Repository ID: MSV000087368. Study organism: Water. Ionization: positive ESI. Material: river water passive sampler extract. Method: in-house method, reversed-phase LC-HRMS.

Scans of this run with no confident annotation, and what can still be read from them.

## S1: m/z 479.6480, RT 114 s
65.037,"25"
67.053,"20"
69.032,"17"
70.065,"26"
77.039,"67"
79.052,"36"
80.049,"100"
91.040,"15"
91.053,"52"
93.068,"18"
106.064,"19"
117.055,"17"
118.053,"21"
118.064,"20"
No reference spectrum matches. No confident formula. By mass alone: 77.039 C6H5+, 70.065 C4H8N+. Commonly read as 70.065 (proline immonium), though other structures fit.

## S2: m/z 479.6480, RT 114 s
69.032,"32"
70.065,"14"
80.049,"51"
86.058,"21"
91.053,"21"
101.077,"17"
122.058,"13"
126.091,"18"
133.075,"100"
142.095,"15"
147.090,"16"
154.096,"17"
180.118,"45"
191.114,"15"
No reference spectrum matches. No confident formula. By mass alone: 126.091 C7H12NO+, 70.065 C4H8N+.

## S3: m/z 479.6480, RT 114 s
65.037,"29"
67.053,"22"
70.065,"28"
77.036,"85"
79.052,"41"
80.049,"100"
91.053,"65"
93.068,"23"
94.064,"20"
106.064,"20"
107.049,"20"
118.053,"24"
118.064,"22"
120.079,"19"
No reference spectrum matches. No confident formula. By mass alone: 107.049 C7H7O+, 70.065 C4H8N+. Commonly read as 70.065 (proline immonium), though other structures fit.

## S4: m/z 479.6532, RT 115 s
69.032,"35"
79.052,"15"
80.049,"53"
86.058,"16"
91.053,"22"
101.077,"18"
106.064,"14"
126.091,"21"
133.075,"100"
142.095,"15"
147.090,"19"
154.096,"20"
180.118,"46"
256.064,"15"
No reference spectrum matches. No confident formula. By mass alone: 126.091 C7H12NO+.

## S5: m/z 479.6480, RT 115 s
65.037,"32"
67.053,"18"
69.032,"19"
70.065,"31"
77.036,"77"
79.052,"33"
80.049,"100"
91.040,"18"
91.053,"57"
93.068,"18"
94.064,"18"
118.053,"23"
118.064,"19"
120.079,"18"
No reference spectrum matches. No confident formula. By mass alone: 70.065 C4H8N+. Commonly read as 70.065 (proline immonium), though other structures fit.

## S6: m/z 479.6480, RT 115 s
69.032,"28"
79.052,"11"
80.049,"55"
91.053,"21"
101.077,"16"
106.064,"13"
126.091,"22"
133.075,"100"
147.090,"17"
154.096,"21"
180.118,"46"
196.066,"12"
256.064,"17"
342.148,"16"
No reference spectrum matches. No confident formula. By mass alone: 126.091 C7H12NO+.

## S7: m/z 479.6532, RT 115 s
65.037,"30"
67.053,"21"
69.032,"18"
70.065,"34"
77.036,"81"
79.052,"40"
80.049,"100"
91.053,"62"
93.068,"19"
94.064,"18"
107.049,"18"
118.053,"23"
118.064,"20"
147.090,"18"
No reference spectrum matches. No confident formula. By mass alone: 107.049 C7H7O+, 70.065 C4H8N+. Commonly read as 70.065 (proline immonium), though other structures fit.

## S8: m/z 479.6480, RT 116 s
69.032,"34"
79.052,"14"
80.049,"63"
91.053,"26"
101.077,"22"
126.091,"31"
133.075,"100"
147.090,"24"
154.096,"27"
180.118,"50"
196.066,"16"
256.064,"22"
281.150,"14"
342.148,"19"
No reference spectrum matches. No confident formula. By mass alone: 126.091 C7H12NO+.

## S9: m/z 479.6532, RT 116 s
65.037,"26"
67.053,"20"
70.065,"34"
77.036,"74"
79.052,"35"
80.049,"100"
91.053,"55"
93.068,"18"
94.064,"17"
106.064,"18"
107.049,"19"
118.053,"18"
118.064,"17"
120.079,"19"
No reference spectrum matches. No confident formula. By mass alone: 107.049 C7H7O+, 70.065 C4H8N+. Commonly read as 70.065 (proline immonium), though other structures fit.

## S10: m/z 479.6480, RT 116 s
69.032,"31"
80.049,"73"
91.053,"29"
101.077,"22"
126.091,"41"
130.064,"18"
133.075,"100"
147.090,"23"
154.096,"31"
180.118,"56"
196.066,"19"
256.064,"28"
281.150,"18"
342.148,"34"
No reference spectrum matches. No confident formula. By mass alone: 126.091 C7H12NO+.

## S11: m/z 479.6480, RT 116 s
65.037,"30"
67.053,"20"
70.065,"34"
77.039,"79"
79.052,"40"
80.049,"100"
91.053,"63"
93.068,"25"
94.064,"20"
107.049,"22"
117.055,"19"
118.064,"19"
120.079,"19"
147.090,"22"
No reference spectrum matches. No confident formula. By mass alone: 107.049 C7H7O+, 77.039 C6H5+, 70.065 C4H8N+. Commonly read as 70.065 (proline immonium), though other structures fit.

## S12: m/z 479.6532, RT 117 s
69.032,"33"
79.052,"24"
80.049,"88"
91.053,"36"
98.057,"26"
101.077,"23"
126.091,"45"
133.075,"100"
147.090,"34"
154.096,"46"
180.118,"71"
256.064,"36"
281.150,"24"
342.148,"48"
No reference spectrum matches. No confident formula. By mass alone: 126.091 C7H12NO+.

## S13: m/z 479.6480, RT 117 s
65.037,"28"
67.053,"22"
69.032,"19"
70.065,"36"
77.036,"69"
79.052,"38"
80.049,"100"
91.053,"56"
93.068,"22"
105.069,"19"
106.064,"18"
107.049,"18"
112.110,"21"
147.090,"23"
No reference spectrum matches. No confident formula. By mass alone: 107.049 C7H7O+, 70.065 C4H8N+. Commonly read as 70.065 (proline immonium), though other structures fit.

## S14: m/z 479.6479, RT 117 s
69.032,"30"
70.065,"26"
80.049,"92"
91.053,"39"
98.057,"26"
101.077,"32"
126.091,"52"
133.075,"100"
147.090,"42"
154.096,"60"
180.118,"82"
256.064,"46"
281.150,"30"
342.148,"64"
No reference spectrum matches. No confident formula. By mass alone: 126.091 C7H12NO+, 70.065 C4H8N+. Commonly read as 70.065 (proline immonium), though other structures fit.

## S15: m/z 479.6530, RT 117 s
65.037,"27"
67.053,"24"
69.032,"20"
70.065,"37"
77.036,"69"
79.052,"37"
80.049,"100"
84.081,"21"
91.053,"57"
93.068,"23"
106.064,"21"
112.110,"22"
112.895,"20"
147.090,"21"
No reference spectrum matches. No confident formula. By mass alone: 84.081 C5H10N+, 70.065 C4H8N+. Commonly read as 84.081 (lysine or pipecolate immonium), 70.065 (proline immonium), though other structures fit.
